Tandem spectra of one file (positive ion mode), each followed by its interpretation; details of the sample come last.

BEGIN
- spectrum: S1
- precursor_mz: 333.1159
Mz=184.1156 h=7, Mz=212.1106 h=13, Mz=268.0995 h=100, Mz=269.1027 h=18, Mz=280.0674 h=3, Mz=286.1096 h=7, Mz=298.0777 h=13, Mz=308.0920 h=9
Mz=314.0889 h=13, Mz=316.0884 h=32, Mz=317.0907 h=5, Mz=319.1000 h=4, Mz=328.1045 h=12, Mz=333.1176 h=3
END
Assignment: Reads as metal adduct ion. Confidence 0.62. Retention time: 5.8 min.

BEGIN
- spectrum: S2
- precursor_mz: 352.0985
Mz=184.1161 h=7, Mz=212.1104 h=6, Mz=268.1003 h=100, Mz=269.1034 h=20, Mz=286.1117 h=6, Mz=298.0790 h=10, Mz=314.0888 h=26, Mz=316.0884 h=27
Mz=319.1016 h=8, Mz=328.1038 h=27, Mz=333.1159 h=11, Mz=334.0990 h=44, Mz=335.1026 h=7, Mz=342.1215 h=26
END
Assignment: [M+K]+ of C18H19NO4, probably Coumarin 314, CCOC(=O)c1cc2cc3c4c(c2oc1=O)CCCN4CCC3. Retention time: 5.8 min.

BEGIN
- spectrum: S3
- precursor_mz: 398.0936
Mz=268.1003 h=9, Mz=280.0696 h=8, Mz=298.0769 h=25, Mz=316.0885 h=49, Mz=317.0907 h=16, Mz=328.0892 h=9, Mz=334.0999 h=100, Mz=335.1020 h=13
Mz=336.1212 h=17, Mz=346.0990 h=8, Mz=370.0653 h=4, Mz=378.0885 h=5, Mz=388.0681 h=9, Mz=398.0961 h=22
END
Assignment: Not annotated. Retention time: 5.9 min.

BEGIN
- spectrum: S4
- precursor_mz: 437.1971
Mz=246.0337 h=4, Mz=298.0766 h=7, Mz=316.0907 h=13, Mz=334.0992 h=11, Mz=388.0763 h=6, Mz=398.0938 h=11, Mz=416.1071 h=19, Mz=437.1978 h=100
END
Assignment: Ion formula probably C24H30NaO6+. A better scan would help confirm this. Retention time: 5.9 min.

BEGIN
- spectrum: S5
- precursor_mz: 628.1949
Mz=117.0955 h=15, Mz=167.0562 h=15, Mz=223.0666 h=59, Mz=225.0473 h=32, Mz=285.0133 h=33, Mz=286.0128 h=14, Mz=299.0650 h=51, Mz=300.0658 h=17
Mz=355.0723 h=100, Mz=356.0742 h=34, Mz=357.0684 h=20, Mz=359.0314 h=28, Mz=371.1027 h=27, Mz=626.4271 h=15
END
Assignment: Reads as siloxane background ion. Confidence 0.95. Retention time: 9.0 min.

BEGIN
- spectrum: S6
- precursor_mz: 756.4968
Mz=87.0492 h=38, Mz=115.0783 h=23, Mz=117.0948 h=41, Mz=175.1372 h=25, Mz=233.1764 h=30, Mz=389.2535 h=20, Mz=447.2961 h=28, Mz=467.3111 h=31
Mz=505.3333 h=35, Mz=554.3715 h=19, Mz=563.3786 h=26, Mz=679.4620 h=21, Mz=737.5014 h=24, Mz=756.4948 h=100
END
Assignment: Ion formula probably C40H70NO12+. A better scan would help confirm this. Confidence 0.66. Retention time: 9.8 min.
Peaks: m/z 233.1764 C12H25O4+ | m/z 447.2961 C23H43O8+ | m/z 554.3715 C30H52NO8+ | m/z 563.3786 C29H55O10+ loss of C11H15NO2 | m/z 679.4620 C35H67O12+ loss of C5H3N | m/z 756.4948 C40H70NO12+ (precursor)

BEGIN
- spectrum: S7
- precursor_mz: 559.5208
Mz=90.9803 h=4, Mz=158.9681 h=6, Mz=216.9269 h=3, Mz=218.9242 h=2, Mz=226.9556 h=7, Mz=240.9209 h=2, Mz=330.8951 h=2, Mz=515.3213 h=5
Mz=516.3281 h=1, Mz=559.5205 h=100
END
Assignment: Reads as inorganic or metal-containing ion. Confidence 0.80. Retention time: 11.4 min.

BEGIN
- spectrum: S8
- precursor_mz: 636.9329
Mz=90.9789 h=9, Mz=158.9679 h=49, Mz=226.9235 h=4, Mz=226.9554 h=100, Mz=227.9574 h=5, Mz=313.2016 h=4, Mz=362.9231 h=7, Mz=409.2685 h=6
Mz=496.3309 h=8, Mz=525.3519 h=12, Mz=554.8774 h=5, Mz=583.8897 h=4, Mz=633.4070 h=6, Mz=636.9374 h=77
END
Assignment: Reads as inorganic or metal-containing ion. Confidence 0.80. Retention time: 11.9 min.

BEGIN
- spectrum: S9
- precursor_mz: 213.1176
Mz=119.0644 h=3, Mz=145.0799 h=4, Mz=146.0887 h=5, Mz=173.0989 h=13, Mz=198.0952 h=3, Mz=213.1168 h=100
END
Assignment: Candidate ion formulas, none certain: C9H17N4S+, score 0.53. The first would be C9H16N4S as [M+H]+. Under C9H17N4S+: fragment formulas: 145.0799 C6H13N2S+, 119.0644 C4H11N2S+. Retention time: 12.2 min.

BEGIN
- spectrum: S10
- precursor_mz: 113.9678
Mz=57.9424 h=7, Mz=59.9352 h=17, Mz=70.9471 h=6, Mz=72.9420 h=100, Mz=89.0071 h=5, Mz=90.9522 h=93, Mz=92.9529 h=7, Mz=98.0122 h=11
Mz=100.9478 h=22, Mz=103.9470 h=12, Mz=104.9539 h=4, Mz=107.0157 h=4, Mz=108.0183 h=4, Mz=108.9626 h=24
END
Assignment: Reads as inorganic or metal-containing ion. Confidence 0.80. Retention time: 12.4 min.

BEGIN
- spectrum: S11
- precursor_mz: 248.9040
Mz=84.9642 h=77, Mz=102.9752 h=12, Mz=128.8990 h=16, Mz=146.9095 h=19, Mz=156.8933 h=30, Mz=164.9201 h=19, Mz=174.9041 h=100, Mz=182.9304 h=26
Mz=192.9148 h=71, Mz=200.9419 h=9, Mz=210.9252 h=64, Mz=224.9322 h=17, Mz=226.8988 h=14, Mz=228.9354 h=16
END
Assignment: Reads as inorganic or metal-containing ion. Confidence 0.80. Retention time: 12.4 min.

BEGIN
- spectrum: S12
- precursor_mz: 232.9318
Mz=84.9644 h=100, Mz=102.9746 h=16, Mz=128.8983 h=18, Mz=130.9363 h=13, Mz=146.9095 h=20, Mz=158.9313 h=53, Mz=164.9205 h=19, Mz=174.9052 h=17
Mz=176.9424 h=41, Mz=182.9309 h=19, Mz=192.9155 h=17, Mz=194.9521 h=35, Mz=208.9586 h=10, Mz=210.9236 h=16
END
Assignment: Reads as inorganic or metal-containing ion. Confidence 0.80. Retention time: 12.5 min.

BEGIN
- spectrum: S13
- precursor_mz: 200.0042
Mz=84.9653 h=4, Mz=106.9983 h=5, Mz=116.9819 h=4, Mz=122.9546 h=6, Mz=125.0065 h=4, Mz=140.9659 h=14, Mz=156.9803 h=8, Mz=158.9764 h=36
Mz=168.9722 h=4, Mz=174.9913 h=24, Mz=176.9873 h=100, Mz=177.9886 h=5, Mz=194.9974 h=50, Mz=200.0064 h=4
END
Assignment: Reads as inorganic or metal-containing ion. Confidence 0.80. Retention time: 12.5 min.

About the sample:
MS platform: impact
Run type: pooled QC
Method: LC-MS C18 positive ESI, maXis Impact
Keywords: Chagas, fecal, Trypanosoma cruzi
Accession: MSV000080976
